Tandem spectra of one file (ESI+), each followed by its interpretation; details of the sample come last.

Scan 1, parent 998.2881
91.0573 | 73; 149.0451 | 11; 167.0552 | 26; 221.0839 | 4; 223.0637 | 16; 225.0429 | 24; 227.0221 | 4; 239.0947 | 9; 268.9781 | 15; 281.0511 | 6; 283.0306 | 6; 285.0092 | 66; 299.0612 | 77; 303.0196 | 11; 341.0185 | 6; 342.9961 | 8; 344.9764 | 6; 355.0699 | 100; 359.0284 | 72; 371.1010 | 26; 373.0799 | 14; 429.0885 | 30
Likely siloxane background ion. Confidence 0.95. tR 10.8 min.

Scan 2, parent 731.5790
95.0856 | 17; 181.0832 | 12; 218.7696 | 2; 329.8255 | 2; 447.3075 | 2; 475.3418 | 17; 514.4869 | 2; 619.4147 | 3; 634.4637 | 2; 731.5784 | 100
Best ion formula, uncertain: C43H80NaO7+. A better scan would help confirm this. Confidence 0.80. tR 10.8 min.

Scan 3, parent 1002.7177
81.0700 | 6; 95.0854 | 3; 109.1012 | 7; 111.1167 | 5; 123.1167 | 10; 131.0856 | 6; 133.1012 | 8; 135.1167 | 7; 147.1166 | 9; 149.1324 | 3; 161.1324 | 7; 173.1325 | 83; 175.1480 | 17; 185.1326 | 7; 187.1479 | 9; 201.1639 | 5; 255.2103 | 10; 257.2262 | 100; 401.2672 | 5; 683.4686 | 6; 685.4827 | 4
Fragments: 257.2262 C19H29+, 255.2103 C19H27+, 175.1480 C13H19+, 173.1325 C13H17+, 147.1166 C11H15+, 123.1167 C9H15+. Best ion formula, uncertain: C65H96NO7+. Confidence 0.56. tR 12.2 min.

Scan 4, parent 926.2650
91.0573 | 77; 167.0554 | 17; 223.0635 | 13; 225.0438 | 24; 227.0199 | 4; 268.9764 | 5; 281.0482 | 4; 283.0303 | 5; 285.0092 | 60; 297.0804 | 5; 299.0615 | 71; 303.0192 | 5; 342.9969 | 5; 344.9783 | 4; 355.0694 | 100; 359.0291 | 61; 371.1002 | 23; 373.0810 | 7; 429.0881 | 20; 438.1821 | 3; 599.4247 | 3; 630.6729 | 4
Likely siloxane background ion. Confidence 0.95. tR 12.3 min.

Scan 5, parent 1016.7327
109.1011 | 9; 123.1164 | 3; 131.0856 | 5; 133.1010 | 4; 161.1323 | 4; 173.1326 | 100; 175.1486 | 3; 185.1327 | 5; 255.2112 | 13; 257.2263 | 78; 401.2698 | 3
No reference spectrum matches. No formula scored well. tR 12.5 min.

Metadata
Source given for the study: environmental samples
Acquired on: Q Exactive
Preparation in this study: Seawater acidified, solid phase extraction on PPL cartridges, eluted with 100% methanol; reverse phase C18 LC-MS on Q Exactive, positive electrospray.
Run details: method: C18 reverse phase, Q Exactive, positive ESI
Study: Lab ETNP 2017 and 2018
